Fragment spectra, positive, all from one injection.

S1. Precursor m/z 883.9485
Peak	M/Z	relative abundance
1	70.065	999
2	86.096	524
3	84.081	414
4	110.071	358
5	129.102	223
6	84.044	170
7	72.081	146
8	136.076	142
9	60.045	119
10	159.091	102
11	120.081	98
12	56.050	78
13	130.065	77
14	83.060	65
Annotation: By mass alone: 159.091 C10H11N2+, 136.076 C8H10NO+, 130.065 C9H8N+, 129.102 C6H13N2O+, 120.081 C8H10N+, 110.071 C5H8N3+, 86.096 C5H12N+, 84.081 C5H10N+, 84.044 C4H6NO+, 83.060 C4H7N2+, 72.081 C4H10N+, 70.065 C4H8N+, 60.045 C2H6NO+, 56.050 C3H6N+. Commonly read as 110.071 (histidine immonium), 86.096 (leucine or isoleucine immonium), 84.081 (lysine or pipecolate immonium), though other structures fit. No formula scored well. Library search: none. Eluted at 4.8 min.

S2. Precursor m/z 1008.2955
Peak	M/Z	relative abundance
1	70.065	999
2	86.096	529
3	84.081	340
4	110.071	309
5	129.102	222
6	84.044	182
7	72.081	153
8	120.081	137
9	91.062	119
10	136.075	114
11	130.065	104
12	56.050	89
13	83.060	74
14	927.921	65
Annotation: By mass alone: 136.075 C8H10NO+, 130.065 C9H8N+, 129.102 C6H13N2O+, 120.081 C8H10N+, 110.071 C5H8N3+, 86.096 C5H12N+, 84.081 C5H10N+, 84.044 C4H6NO+, 83.060 C4H7N2+, 72.081 C4H10N+, 70.065 C4H8N+, 56.050 C3H6N+. Commonly read as 110.071 (histidine immonium), 86.096 (leucine or isoleucine immonium), 84.081 (lysine or pipecolate immonium), though other structures fit. No formula scored well. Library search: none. Eluted at 4.8 min.

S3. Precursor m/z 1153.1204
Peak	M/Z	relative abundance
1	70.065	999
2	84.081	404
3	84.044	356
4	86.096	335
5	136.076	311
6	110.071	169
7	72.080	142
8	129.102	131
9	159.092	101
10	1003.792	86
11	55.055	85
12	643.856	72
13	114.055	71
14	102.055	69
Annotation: By mass alone: 136.076 C8H10NO+, 129.102 C6H13N2O+, 114.055 C5H8NO2+, 110.071 C5H8N3+, 102.055 C4H8NO2+, 86.096 C5H12N+, 84.081 C5H10N+, 84.044 C4H6NO+, 72.080 C4H10N+, 70.065 C4H8N+, 55.055 C4H7+. Commonly read as 136.076 (tyrosine immonium), 110.071 (histidine immonium), 86.096 (leucine or isoleucine immonium), though other structures fit. No formula scored well. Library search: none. Eluted at 4.7 min.

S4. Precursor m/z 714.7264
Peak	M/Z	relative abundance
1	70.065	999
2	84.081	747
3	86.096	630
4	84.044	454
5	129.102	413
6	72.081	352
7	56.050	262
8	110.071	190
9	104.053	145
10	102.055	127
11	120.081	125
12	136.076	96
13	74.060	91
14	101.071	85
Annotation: By mass alone: 136.076 C8H10NO+, 129.102 C6H13N2O+, 120.081 C8H10N+, 110.071 C5H8N3+, 102.055 C4H8NO2+, 101.071 C4H9N2O+, 86.096 C5H12N+, 84.081 C5H10N+, 84.044 C4H6NO+, 74.060 C3H8NO+, 72.081 C4H10N+, 70.065 C4H8N+, 56.050 C3H6N+. Commonly read as 110.071 (histidine immonium), 86.096 (leucine or isoleucine immonium), 84.081 (lysine or pipecolate immonium), though other structures fit. No formula scored well. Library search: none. Eluted at 4.5 min.

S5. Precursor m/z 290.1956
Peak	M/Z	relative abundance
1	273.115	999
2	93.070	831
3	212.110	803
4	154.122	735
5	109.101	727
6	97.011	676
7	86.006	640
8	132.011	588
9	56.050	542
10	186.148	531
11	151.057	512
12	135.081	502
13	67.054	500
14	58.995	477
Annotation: Composition C14H28NO5+; not identified further. A better scan would help confirm this. Eluted at 4.8 min.

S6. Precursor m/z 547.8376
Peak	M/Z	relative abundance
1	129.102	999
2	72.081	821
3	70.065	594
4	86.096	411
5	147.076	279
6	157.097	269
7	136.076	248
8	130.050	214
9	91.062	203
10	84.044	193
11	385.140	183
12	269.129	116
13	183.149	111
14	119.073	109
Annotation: By mass alone: 157.097 C7H13N2O2+, 147.076 C5H11N2O3+, 136.076 C8H10NO+, 130.050 C5H8NO3+, 129.102 C6H13N2O+, 86.096 C5H12N+, 84.044 C4H6NO+, 72.081 C4H10N+, 70.065 C4H8N+. Commonly read as 136.076 (tyrosine immonium), 86.096 (leucine or isoleucine immonium), 84.044 (glutamate or glutamine fragment), though other structures fit. No formula scored well. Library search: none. Eluted at 4.3 min.

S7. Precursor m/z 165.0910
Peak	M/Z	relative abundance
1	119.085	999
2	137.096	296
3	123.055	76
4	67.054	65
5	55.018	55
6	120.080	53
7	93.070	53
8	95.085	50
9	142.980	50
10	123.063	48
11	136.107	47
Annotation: Likely formula C10H12O2 ([M+H]+, ion C10H13O2+). Confidence 0.81. Eluted at 4.1 min.
Peak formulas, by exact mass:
55.018 C3H3O+
67.054 C5H7+
93.070 C7H9+
95.085 C7H11+
119.085 C9H11+
137.096 C9H13O+

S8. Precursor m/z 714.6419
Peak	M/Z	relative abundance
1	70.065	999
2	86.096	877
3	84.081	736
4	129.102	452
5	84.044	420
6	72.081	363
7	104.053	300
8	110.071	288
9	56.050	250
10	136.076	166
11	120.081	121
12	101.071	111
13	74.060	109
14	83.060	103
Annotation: By mass alone: 136.076 C8H10NO+, 129.102 C6H13N2O+, 110.071 C5H8N3+, 101.071 C4H9N2O+, 86.096 C5H12N+, 84.081 C5H10N+, 84.044 C4H6NO+, 83.060 C4H7N2+, 74.060 C3H8NO+, 72.081 C4H10N+, 70.065 C4H8N+, 56.050 C3H6N+. Commonly read as 136.076 (tyrosine immonium), 110.071 (histidine immonium), 86.096 (leucine or isoleucine immonium), though other structures fit. Tentative formulas, best first: C43H88NO4S+ 0.08. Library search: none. Eluted at 4.5 min.

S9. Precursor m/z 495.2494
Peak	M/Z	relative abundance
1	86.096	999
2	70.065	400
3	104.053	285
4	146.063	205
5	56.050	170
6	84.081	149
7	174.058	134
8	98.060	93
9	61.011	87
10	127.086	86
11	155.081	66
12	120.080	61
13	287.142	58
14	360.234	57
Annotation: By mass alone: 155.081 C7H11N2O2+, 127.086 C6H11N2O+, 120.080 C8H10N+, 98.060 C5H8NO+, 86.096 C5H12N+, 84.081 C5H10N+, 70.065 C4H8N+, 56.050 C3H6N+. Commonly read as 86.096 (leucine or isoleucine immonium), 70.065 (proline immonium), though other structures fit. No formula scored well. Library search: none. Eluted at 4.0 min.

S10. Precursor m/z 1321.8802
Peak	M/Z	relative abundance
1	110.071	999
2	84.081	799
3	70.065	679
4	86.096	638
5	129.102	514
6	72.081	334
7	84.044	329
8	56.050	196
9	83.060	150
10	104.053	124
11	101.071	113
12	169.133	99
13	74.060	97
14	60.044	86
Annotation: By mass alone: 169.133 C9H17N2O+, 129.102 C6H13N2O+, 110.071 C5H8N3+, 101.071 C4H9N2O+, 86.096 C5H12N+, 84.081 C5H10N+, 84.044 C4H6NO+, 83.060 C4H7N2+, 74.060 C3H8NO+, 72.081 C4H10N+, 70.065 C4H8N+, 60.044 C2H6NO+, 56.050 C3H6N+. Commonly read as 110.071 (histidine immonium), 86.096 (leucine or isoleucine immonium), 84.081 (lysine or pipecolate immonium), though other structures fit. No formula scored well. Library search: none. Eluted at 4.2 min.

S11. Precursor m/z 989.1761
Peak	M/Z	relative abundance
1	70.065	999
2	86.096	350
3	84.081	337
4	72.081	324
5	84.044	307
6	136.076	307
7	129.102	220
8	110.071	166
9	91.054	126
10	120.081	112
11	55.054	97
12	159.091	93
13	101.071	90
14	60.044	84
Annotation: By mass alone: 159.091 C10H11N2+, 136.076 C8H10NO+, 129.102 C6H13N2O+, 120.081 C8H10N+, 110.071 C5H8N3+, 101.071 C4H9N2O+, 91.054 C7H7+, 86.096 C5H12N+, 84.081 C5H10N+, 84.044 C4H6NO+, 72.081 C4H10N+, 70.065 C4H8N+, 60.044 C2H6NO+, 55.054 C4H7+. Commonly read as 136.076 (tyrosine immonium), 110.071 (histidine immonium), 86.096 (leucine or isoleucine immonium), though other structures fit. No formula scored well. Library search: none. Eluted at 4.6 min.

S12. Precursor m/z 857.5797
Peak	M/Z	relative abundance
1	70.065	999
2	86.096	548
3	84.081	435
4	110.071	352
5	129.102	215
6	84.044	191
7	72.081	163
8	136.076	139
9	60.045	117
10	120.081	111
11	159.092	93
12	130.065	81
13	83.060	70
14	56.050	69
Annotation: By mass alone: 159.092 C10H11N2+, 136.076 C8H10NO+, 130.065 C9H8N+, 129.102 C6H13N2O+, 120.081 C8H10N+, 110.071 C5H8N3+, 86.096 C5H12N+, 84.081 C5H10N+, 84.044 C4H6NO+, 83.060 C4H7N2+, 72.081 C4H10N+, 70.065 C4H8N+, 60.045 C2H6NO+, 56.050 C3H6N+. Commonly read as 110.071 (histidine immonium), 86.096 (leucine or isoleucine immonium), 84.081 (lysine or pipecolate immonium), though other structures fit. No formula scored well. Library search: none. Eluted at 4.8 min.

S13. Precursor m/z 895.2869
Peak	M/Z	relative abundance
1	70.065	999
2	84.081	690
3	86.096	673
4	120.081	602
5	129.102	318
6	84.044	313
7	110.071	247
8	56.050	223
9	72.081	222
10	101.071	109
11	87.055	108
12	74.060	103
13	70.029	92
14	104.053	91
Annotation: By mass alone: 129.102 C6H13N2O+, 120.081 C8H10N+, 110.071 C5H8N3+, 101.071 C4H9N2O+, 87.055 C3H7N2O+, 86.096 C5H12N+, 84.081 C5H10N+, 84.044 C4H6NO+, 74.060 C3H8NO+, 72.081 C4H10N+, 70.065 C4H8N+, 70.029 C3H4NO+, 56.050 C3H6N+. Commonly read as 120.081 (phenylalanine immonium), 110.071 (histidine immonium), 86.096 (leucine or isoleucine immonium), though other structures fit. No formula scored well. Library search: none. Eluted at 4.7 min.

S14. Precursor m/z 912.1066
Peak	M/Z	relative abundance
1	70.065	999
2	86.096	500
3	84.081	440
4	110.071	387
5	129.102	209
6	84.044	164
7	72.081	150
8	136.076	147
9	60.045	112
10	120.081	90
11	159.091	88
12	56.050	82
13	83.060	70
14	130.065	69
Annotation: By mass alone: 159.091 C10H11N2+, 136.076 C8H10NO+, 130.065 C9H8N+, 129.102 C6H13N2O+, 120.081 C8H10N+, 110.071 C5H8N3+, 86.096 C5H12N+, 84.081 C5H10N+, 84.044 C4H6NO+, 83.060 C4H7N2+, 72.081 C4H10N+, 70.065 C4H8N+, 60.045 C2H6NO+, 56.050 C3H6N+. Commonly read as 110.071 (histidine immonium), 86.096 (leucine or isoleucine immonium), 84.081 (lysine or pipecolate immonium), though other structures fit. No formula scored well. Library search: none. Eluted at 4.8 min.

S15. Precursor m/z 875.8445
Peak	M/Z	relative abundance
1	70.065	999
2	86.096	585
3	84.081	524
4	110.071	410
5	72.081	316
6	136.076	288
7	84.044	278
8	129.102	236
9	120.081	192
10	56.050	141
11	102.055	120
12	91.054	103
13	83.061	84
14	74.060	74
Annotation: By mass alone: 136.076 C8H10NO+, 129.102 C6H13N2O+, 120.081 C8H10N+, 110.071 C5H8N3+, 102.055 C4H8NO2+, 91.054 C7H7+, 86.096 C5H12N+, 84.081 C5H10N+, 84.044 C4H6NO+, 83.061 C4H7N2+, 74.060 C3H8NO+, 72.081 C4H10N+, 70.065 C4H8N+, 56.050 C3H6N+. Commonly read as 136.076 (tyrosine immonium), 120.081 (phenylalanine immonium), 110.071 (histidine immonium), though other structures fit. No formula scored well. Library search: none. Eluted at 4.8 min.

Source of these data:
Species: Mus musculus
MS platform: Q Exactive
Genotype: Baat knockout
Material: cecum
Extract: 70% methanol
Data set: BAAT knockout mouse metabolome
Tags: Mouse, bile acid, BAAT
MassIVE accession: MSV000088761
